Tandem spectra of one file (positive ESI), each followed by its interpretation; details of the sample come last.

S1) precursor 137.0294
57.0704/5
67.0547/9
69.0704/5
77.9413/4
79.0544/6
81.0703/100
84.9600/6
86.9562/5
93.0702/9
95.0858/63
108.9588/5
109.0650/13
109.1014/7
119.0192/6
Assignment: Unassigned. Retention 1051 s.

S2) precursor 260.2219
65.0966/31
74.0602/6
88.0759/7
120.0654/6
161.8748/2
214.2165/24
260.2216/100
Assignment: C14H30NO3+; most likely C14H29NO3 as [M+H]+. No structure assigned. Class: Carboxylic acids and derivatives. Retention 1051 s.
Peaks:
  74.0602: C3H8NO+
  88.0759: C4H10NO+
  120.0654: C4H10NO3+
  214.2165: C13H28NO+ loss of CH2O2
  260.2216: C14H30NO3+ precursor
Structure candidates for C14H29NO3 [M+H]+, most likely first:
  2-(decylamino)-4-hydroxybutanoic acid, CCCCCCCCCCNC(CCO)C(=O)O: 0.10
  2-(decylamino)-3-methoxypropanoic acid, CCCCCCCCCCNC(COC)C(=O)O: 0.07
  2-(2-hydroxyethylamino)dodecanoic acid, CCCCCCCCCCC(NCCO)C(=O)O: 0.03
  CCCCCCCCCCN(CCO)CC(=O)O (in silico): 0.03
  something else: 0.77

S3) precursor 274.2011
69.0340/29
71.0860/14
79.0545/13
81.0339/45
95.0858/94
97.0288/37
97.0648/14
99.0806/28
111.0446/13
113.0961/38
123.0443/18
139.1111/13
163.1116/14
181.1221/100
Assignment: C14H28NO4+; most likely C14H24O4 as [M+NH4]+. No structure assigned. Retention 1051 s.
Peaks:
  69.0340: C4H5O+
  71.0860: C5H11+
  79.0545: C6H7+
  81.0339: C5H5O+
  95.0858: C7H11+
  97.0288: C5H5O2+
  97.0648: C6H9O+
  99.0806: C6H11O+
  111.0446: C6H7O2+
  113.0961: C7H13O+
  123.0443: C7H7O2+
  139.1111: C9H15O+
  163.1116: C11H15O+
  181.1221: C11H17O2+ loss of C3H11NO2

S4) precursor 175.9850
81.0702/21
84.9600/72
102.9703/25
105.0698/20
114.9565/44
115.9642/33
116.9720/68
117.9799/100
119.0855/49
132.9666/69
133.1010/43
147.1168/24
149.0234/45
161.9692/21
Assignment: Likely inorganic or metal-containing ion. Retention 1053 s.

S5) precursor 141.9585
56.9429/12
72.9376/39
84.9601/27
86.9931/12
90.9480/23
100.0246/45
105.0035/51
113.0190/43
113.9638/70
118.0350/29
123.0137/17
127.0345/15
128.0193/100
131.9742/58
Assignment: Probably not a sample metabolite as such: iron adduct ion, FeC3H4NO2+. Retention 1054 s.

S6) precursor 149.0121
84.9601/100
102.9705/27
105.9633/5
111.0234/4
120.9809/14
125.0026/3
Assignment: Probably not a sample metabolite as such: calcium adduct ion, CaC3H9O4+. Retention 1055 s.

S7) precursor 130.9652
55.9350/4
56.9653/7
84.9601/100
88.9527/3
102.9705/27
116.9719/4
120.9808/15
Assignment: Likely inorganic or metal-containing ion. Retention 1056 s.

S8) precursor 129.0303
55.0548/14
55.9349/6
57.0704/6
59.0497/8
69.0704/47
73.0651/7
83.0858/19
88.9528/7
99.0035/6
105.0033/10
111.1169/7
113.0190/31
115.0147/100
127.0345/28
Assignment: Not annotated. Retention 1057 s.

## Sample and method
Source: Pavona decussata
Mass spectrometer: ThermoTM Q-ExactiveTM mass spectrometer
Preparation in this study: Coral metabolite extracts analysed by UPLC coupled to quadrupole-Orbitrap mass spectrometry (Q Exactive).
This injection: material: coral
Dataset: Metabolomics of thermal stress-induced coral blenching
